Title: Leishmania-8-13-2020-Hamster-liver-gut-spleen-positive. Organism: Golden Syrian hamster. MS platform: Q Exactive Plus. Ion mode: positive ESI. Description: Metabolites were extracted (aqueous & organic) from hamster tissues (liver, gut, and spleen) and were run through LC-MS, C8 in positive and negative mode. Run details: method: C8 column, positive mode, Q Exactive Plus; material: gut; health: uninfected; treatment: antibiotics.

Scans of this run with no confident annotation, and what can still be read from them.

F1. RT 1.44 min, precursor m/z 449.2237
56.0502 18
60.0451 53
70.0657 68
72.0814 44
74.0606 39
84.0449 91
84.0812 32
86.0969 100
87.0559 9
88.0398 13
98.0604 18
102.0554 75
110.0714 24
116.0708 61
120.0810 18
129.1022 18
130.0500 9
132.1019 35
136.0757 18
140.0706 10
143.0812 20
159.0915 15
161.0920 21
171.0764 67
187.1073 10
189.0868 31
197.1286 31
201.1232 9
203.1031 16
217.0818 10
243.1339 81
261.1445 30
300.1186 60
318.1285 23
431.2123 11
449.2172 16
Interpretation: C18H33N4O9+; most likely C18H32N4O9 as [M+H]+. No structure assigned.
Candidates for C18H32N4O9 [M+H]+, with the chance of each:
CC(C)CC(NC(=O)C(CCC(=O)O)NC(=O)C(NC(=O)C(N)CO)C(C)O)C(=O)O (in silico) 9%
CCC(C)C(NC(=O)C(CCC(=O)O)NC(=O)C(NC(=O)C(N)CO)C(C)O)C(=O)O (in silico) 5%
other 86%
Peak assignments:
300.1186 C12H18N3O6+
261.1445 C11H21N2O5+
243.1339 C11H19N2O4+
217.0818 C8H13N2O5+
203.1031 C8H15N2O4+
201.1232 C9H17N2O3+
197.1286 C10H17N2O2+
189.0868 C7H13N2O4+
187.1073 C8H15N2O3+
171.0764 C7H11N2O3+
161.0920 C6H13N2O3+
159.0915 C10H11N2+
143.0812 C6H11N2O2+
140.0706 C7H10NO2+
136.0757 C8H10NO+
132.1019 C6H14NO2+
130.0500 C5H8NO3+
129.1022 C6H13N2O+
120.0810 C8H10N+
116.0708 C5H10NO2+
110.0714 C5H8N3+
102.0554 C4H8NO2+
98.0604 C5H8NO+
88.0398 C3H6NO2+
87.0559 C3H7N2O+
86.0969 C5H12N+
84.0812 C5H10N+
84.0449 C4H6NO+
74.0606 C3H8NO+
72.0814 C4H10N+
70.0657 C4H8N+
60.0451 C2H6NO+
56.0502 C3H6N+

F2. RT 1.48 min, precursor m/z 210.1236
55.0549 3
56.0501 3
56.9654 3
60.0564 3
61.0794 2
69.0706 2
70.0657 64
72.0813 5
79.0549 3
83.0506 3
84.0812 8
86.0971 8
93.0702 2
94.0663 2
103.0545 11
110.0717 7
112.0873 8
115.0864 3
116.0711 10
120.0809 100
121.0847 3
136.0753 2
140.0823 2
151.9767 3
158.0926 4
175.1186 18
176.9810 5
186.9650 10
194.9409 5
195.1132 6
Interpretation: Formula candidates: C10H16N3O2+ 0.20. Low-mass fragments fit 120.0809 C8H10N+, 116.0711 C5H10NO2+, 103.0545 C8H7+, 86.0971 C5H12N+, 84.0812 C5H10N+, 70.0657 C4H8N+. Possible markers: 120.0809 (phenylalanine immonium), 70.0657 (proline immonium).

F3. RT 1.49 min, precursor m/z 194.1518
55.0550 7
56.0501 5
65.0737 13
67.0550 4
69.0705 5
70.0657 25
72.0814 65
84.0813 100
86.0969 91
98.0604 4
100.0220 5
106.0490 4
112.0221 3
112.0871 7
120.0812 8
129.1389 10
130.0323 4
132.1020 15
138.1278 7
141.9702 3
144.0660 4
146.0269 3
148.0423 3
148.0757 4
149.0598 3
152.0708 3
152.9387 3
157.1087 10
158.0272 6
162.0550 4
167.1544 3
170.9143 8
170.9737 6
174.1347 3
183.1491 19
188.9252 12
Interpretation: Low-mass fragments fit 138.1278 C9H16N+, 129.1389 C7H17N2+, 120.0812 C8H10N+, 86.0969 C5H12N+, 84.0813 C5H10N+, 72.0814 C4H10N+, 70.0657 C4H8N+, 69.0705 C5H9+, 56.0501 C3H6N+, 55.0550 C4H7+. Possible markers: 86.0969 (leucine or isoleucine immonium), 84.0813 (lysine or pipecolate immonium), 70.0657 (proline immonium).

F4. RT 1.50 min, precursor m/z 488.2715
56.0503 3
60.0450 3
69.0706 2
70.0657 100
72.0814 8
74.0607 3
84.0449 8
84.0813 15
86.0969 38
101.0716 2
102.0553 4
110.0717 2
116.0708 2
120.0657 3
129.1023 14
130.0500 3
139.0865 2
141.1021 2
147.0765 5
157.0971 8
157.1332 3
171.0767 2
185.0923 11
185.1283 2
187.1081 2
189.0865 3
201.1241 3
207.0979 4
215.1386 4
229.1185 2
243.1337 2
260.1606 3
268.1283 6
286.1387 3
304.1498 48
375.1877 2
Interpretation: Low-mass fragments fit 147.0765 C5H11N2O3+, 86.0969 C5H12N+, 84.0813 C5H10N+, 84.0449 C4H6NO+, 72.0814 C4H10N+, 70.0657 C4H8N+. Possible markers: 86.0969 (leucine or isoleucine immonium), 84.0813 (lysine or pipecolate immonium), 70.0657 (proline immonium).

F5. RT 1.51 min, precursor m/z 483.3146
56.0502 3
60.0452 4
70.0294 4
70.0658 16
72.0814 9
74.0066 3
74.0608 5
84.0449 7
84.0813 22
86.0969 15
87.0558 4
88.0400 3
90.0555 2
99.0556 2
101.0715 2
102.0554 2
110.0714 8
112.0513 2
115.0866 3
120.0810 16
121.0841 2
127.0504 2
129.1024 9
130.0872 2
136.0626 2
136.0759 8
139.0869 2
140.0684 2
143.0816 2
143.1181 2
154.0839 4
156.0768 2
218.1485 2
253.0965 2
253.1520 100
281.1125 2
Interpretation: Tentative composition C22H44N4NaO6+. Class: Carboxylic acids and derivatives.
Peak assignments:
136.0759 C8H10NO+
129.1024 C6H13N2O+
120.0810 C8H10N+
110.0714 C5H8N3+
87.0558 C3H7N2O+
86.0969 C5H12N+
84.0813 C5H10N+
84.0449 C4H6NO+
74.0608 C3H8NO+
72.0814 C4H10N+
70.0658 C4H8N+
60.0452 C2H6NO+

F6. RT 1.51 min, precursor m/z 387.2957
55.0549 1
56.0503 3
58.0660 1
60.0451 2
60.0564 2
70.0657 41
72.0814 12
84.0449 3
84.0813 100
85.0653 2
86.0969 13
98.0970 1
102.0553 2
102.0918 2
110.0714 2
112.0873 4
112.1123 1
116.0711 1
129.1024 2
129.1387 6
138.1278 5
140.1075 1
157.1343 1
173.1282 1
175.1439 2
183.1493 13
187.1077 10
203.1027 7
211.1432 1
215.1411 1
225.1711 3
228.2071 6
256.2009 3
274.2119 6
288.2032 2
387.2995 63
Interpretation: C19H39N4O4+; most likely C19H38N4O4 as [M+H]+. No structure assigned. Class: Carboxylic acids and derivatives.
Candidates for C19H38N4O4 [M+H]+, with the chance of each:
CCC(C)C(NC(=O)C(NC(=O)C(N)CCCCN(C)C)C(C)C)C(=O)O (in silico) 5%
CC(C)CC(NC(=O)C(NC(=O)C(N)CCCCN(C)C)C(C)C)C(=O)O (in silico) 5%
other 90%
Peak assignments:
387.2995 C19H39N4O4+ (precursor)
274.2119 C13H28N3O3+
228.2071 C12H26N3O+
203.1027 C8H15N2O4+
187.1077 C8H15N2O3+
183.1493 C10H19N2O+
138.1278 C9H16N+
129.1387 C7H17N2+
86.0969 C5H12N+
84.0813 C5H10N+
72.0814 C4H10N+
70.0657 C4H8N+

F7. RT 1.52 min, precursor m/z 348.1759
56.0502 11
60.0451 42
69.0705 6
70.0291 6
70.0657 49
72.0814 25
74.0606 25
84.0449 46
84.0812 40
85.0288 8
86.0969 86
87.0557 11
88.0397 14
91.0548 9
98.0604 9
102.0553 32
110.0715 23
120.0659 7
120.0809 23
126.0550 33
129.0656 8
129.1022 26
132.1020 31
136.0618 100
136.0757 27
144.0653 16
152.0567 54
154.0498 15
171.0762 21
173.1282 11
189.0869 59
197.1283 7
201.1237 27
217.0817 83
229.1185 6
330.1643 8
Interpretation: C14H26N3O7+; most likely C14H25N3O7 as [M+H]+. No structure assigned.
Candidates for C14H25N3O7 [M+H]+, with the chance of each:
Thr-Asp-Leu, CC(C)CC(NC(=O)C(CC(=O)O)NC(=O)C(N)C(C)O)C(=O)O 8%
Thr-Asp-Ile, CCC(C)C(NC(=O)C(CC(=O)O)NC(=O)C(N)C(C)O)C(=O)O 5%
Ser-Glu-Leu, CC(C)CC(NC(=O)C(CCC(=O)O)NC(=O)C(N)CO)C(=O)O 5%
other 82%
Peak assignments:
229.1185 C10H17N2O4+
217.0817 C8H13N2O5+
201.1237 C9H17N2O3+
197.1283 C10H17N2O2+
189.0869 C7H13N2O4+
173.1282 C8H17N2O2+
171.0762 C7H11N2O3+
154.0498 C7H8NO3+
152.0567 C4H10NO5+
144.0653 C6H10NO3+
136.0757 C8H10NO+
132.1020 C6H14NO2+
129.1022 C6H13N2O+
129.0656 C5H9N2O2+
126.0550 C6H8NO2+
120.0809 C8H10N+
120.0659 C4H10NO3+
110.0715 C5H8N3+
102.0553 C4H8NO2+
98.0604 C5H8NO+
91.0548 C7H7+
88.0397 C3H6NO2+
87.0557 C3H7N2O+
86.0969 C5H12N+
85.0288 C4H5O2+
84.0812 C5H10N+
84.0449 C4H6NO+
74.0606 C3H8NO+
72.0814 C4H10N+
70.0657 C4H8N+
70.0291 C3H4NO+
69.0705 C5H9+
60.0451 C2H6NO+
56.0502 C3H6N+

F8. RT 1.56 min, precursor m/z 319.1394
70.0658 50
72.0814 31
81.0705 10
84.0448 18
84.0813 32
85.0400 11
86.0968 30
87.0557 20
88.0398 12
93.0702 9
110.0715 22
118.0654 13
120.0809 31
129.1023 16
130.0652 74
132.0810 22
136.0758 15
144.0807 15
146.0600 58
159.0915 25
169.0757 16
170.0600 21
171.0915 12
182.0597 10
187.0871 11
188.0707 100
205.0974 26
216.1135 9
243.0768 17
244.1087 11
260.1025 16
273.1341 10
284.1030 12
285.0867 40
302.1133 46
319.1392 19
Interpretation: [M+H]+ of C15H18N4O4; probably Asn-Trp, NC(=O)CC(N)C(=O)NC(Cc1c[nH]c2ccccc12)C(=O)O or a near isomer. Class: Carboxylic acids and derivatives.
Candidates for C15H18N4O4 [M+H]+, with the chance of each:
Asn-Trp, NC(=O)CC(N)C(=O)NC(Cc1c[nH]c2ccccc12)C(=O)O 73%
other 27%
Peak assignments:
319.1392 C15H19N4O4+ (precursor)
302.1133 C15H16N3O4+
284.1030 C15H14N3O3+
273.1341 C14H17N4O2+
260.1025 C13H14N3O3+
244.1087 C13H14N3O2+
243.0768 C13H11N2O3+
216.1135 C12H14N3O+
205.0974 C11H13N2O2+
188.0707 C11H10NO2+
187.0871 C11H11N2O+
182.0597 C12H8NO+
171.0915 C11H11N2+
170.0600 C11H8NO+
169.0757 C11H9N2+
159.0915 C10H11N2+
146.0600 C9H8NO+
144.0807 C10H10N+
136.0758 C8H10NO+
132.0810 C9H10N+
130.0652 C9H8N+
129.1023 C6H13N2O+
120.0809 C8H10N+
118.0654 C8H8N+
110.0715 C5H8N3+
93.0702 C7H9+
88.0398 C3H6NO2+
87.0557 C3H7N2O+
86.0968 C5H12N+
85.0400 C3H5N2O+
84.0813 C5H10N+
84.0448 C4H6NO+
81.0705 C6H9+
72.0814 C4H10N+
70.0658 C4H8N+

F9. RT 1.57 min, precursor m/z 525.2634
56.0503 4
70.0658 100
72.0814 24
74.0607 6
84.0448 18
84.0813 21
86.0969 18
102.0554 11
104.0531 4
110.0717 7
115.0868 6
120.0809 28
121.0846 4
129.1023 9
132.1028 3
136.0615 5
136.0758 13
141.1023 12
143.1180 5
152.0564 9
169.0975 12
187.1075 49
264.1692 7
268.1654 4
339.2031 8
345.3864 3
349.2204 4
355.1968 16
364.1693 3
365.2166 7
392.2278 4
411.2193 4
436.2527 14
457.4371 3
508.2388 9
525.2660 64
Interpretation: C21H38N6NaO8+; most likely C21H38N6O8 as [M+Na]+. No structure assigned. This ion alone may not settle the call.
Peak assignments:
525.2660 C21H38N6NaO8+ (precursor)
508.2388 C21H35N5NaO8+
436.2527 C19H35N5NaO5+
264.1692 C12H23N3NaO2+
187.1075 C8H15N2O3+
169.0975 C8H13N2O2+
143.1180 C7H15N2O+
141.1023 C7H13N2O+
136.0758 C8H10NO+
129.1023 C6H13N2O+
120.0809 C8H10N+
115.0868 C5H11N2O+
110.0717 C5H8N3+
102.0554 C4H8NO2+
86.0969 C5H12N+
84.0813 C5H10N+
84.0448 C4H6NO+
74.0607 C3H8NO+
72.0814 C4H10N+
70.0658 C4H8N+
56.0503 C3H6N+

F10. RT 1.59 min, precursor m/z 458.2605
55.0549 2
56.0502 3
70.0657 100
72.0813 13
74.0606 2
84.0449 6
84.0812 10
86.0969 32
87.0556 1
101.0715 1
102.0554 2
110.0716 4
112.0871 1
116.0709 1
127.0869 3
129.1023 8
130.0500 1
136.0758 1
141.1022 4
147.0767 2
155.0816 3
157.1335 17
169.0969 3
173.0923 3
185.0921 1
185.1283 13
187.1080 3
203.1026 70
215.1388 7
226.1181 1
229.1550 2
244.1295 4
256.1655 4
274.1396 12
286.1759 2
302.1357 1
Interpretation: Tentatively CC(C)CC(NC(=O)C(C)NC(=O)C1CCCN1C(=O)C(N)CO)C(=O)NC(C)C(=O)O or a related isomer (C20H35N5O7, [M+H]+). Class: Polypeptides.
Peak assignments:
274.1396 C11H20N3O5+
256.1655 C12H22N3O3+
215.1388 C10H19N2O3+
203.1026 C8H15N2O4+
185.1283 C9H17N2O2+
157.1335 C8H17N2O+
141.1022 C7H13N2O+
129.1023 C6H13N2O+
110.0716 C5H8N3+
86.0969 C5H12N+
84.0812 C5H10N+
84.0449 C4H6NO+
72.0813 C4H10N+
70.0657 C4H8N+

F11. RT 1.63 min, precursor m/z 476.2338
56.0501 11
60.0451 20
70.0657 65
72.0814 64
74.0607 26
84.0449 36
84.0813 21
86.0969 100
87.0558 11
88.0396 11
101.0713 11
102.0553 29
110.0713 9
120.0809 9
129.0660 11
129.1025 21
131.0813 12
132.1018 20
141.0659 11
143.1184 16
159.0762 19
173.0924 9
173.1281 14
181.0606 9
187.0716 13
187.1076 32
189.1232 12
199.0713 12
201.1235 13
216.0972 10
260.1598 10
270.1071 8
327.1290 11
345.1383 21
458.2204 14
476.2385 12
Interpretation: C19H34N5O9+; most likely C19H33N5O9 as [M+H]+. No structure assigned. This scan alone may not settle the call.
Peak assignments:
476.2385 C19H34N5O9+ (precursor)
260.1598 C11H22N3O4+
201.1235 C9H17N2O3+
199.0713 C8H11N2O4+
189.1232 C8H17N2O3+
187.1076 C8H15N2O3+
187.0716 C7H11N2O4+
181.0606 C8H9N2O3+
173.1281 C8H17N2O2+
173.0924 C7H13N2O3+
159.0762 C6H11N2O3+
143.1184 C7H15N2O+
141.0659 C6H9N2O2+
132.1018 C6H14NO2+
131.0813 C5H11N2O2+
129.1025 C6H13N2O+
129.0660 C5H9N2O2+
120.0809 C8H10N+
110.0713 C5H8N3+
102.0553 C4H8NO2+
101.0713 C4H9N2O+
88.0396 C3H6NO2+
87.0558 C3H7N2O+
86.0969 C5H12N+
84.0813 C5H10N+
84.0449 C4H6NO+
74.0607 C3H8NO+
72.0814 C4H10N+
70.0657 C4H8N+
60.0451 C2H6NO+
56.0501 C3H6N+

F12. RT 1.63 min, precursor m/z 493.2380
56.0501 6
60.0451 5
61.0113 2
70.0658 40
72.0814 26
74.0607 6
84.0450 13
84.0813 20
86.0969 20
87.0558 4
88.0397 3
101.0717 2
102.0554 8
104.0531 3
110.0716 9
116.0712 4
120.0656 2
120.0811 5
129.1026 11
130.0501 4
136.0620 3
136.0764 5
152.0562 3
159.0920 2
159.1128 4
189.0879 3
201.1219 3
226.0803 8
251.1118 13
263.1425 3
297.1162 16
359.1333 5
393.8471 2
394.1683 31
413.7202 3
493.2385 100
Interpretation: Low-mass fragments fit 159.0920 C10H11N2+, 136.0764 C8H10NO+, 130.0501 C5H8NO3+, 120.0811 C8H10N+, 120.0656 C4H10NO3+, 116.0712 C5H10NO2+, 102.0554 C4H8NO2+, 101.0717 C4H9N2O+, 88.0397 C3H6NO2+, 87.0558 C3H7N2O+, 86.0969 C5H12N+, 84.0813 C5H10N+, 84.0450 C4H6NO+, 74.0607 C3H8NO+, 72.0814 C4H10N+, 70.0658 C4H8N+, 60.0451 C2H6NO+, 56.0501 C3H6N+. Possible markers: 86.0969 (leucine or isoleucine immonium), 84.0813 (lysine or pipecolate immonium), 84.0450 (glutamate or glutamine fragment).

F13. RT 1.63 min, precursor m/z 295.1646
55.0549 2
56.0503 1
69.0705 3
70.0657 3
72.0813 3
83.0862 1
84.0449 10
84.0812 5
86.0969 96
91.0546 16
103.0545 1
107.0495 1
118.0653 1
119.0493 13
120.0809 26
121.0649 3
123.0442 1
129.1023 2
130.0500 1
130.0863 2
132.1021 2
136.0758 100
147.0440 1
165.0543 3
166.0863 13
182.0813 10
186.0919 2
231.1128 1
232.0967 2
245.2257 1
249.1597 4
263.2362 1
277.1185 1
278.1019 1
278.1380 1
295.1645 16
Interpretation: [M+H]+ of C15H22N2O4; probably Ile-Tyr, CCC(C)C(N)C(=O)NC(Cc1ccc(O)cc1)C(=O)O or a near isomer. Class: Carboxylic acids and derivatives.
Candidates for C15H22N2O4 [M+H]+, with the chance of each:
H-Leu-Tyr-OH, CC(C)CC(N)C(=O)NC(Cc1ccc(O)cc1)C(=O)O 30%
Ile-Tyr, CCC(C)C(N)C(=O)NC(Cc1ccc(O)cc1)C(=O)O 6%
H-Tyr-Leu-OH, CC(C)CC(NC(=O)C(N)Cc1ccc(O)cc1)C(=O)O 6%
other 58%
Peak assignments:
295.1645 C15H23N2O4+ (precursor)
249.1597 C14H21N2O2+
182.0813 C9H12NO3+
166.0863 C9H12NO2+
136.0758 C8H10NO+
120.0809 C8H10N+
119.0493 C8H7O+
91.0546 C7H7+
86.0969 C5H12N+
84.0812 C5H10N+
84.0449 C4H6NO+

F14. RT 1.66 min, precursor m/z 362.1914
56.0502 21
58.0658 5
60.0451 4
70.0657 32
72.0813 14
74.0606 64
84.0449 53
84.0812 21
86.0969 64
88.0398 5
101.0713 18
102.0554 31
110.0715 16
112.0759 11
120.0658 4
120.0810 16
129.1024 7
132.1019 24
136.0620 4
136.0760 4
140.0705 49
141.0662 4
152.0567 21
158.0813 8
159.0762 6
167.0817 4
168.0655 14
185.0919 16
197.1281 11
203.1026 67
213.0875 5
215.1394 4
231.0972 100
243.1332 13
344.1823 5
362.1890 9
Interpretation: Tentatively Thr-Glu-Ile, CCC(C)C(NC(=O)C(CCC(=O)O)NC(=O)C(N)C(C)O)C(=O)O or a related isomer (C15H27N3O7, [M+H]+). Class: Polypeptides.
Candidates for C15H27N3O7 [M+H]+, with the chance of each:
Thr-Glu-Leu, CC(C)CC(NC(=O)C(CCC(=O)O)NC(=O)C(N)C(C)O)C(=O)O 25%
Thr-Glu-Ile, CCC(C)C(NC(=O)C(CCC(=O)O)NC(=O)C(N)C(C)O)C(=O)O 9%
other 66%
Peak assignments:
362.1890 C15H28N3O7+ (precursor)
344.1823 C15H26N3O6+
231.0972 C9H15N2O5+
213.0875 C9H13N2O4+
203.1026 C8H15N2O4+
197.1281 C10H17N2O2+
185.0919 C8H13N2O3+
168.0655 C8H10NO3+
167.0817 C8H11N2O2+
159.0762 C6H11N2O3+
158.0813 C7H12NO3+
152.0567 C4H10NO5+
141.0662 C6H9N2O2+
140.0705 C7H10NO2+
136.0760 C8H10NO+
132.1019 C6H14NO2+
129.1024 C6H13N2O+
120.0810 C8H10N+
120.0658 C4H10NO3+
112.0759 C6H10NO+
110.0715 C5H8N3+
102.0554 C4H8NO2+
101.0713 C4H9N2O+
88.0398 C3H6NO2+
86.0969 C5H12N+
84.0812 C5H10N+
84.0449 C4H6NO+
74.0606 C3H8NO+
72.0813 C4H10N+
70.0657 C4H8N+
60.0451 C2H6NO+
58.0658 C3H8N+
56.0502 C3H6N+

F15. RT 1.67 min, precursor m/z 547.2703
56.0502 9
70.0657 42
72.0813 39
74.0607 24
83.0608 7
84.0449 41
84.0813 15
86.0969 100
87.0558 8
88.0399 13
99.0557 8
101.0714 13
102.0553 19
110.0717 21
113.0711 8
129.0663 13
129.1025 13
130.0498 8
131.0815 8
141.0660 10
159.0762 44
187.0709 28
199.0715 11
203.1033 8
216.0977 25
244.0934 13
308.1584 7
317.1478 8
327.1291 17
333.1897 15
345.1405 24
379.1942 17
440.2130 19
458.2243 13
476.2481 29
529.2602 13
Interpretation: Tentative composition C22H39N6O10+.
Peak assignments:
529.2602 C22H37N6O9+
458.2243 C19H32N5O8+
379.1942 C13H27N6O7+
345.1405 C13H21N4O7+
333.1897 C12H25N6O5+
308.1584 C10H22N5O6+
244.0934 C9H14N3O5+
216.0977 C8H14N3O4+
203.1033 C8H15N2O4+
199.0715 C8H11N2O4+
159.0762 C6H11N2O3+
141.0660 C6H9N2O2+
131.0815 C5H11N2O2+
130.0498 C5H8NO3+
129.1025 C6H13N2O+
129.0663 C5H9N2O2+
113.0711 C5H9N2O+
110.0717 C5H8N3+
102.0553 C4H8NO2+
101.0714 C4H9N2O+
99.0557 C4H7N2O+
88.0399 C3H6NO2+
87.0558 C3H7N2O+
86.0969 C5H12N+
84.0813 C5H10N+
84.0449 C4H6NO+
83.0608 C4H7N2+
74.0607 C3H8NO+
72.0813 C4H10N+
70.0657 C4H8N+
56.0502 C3H6N+
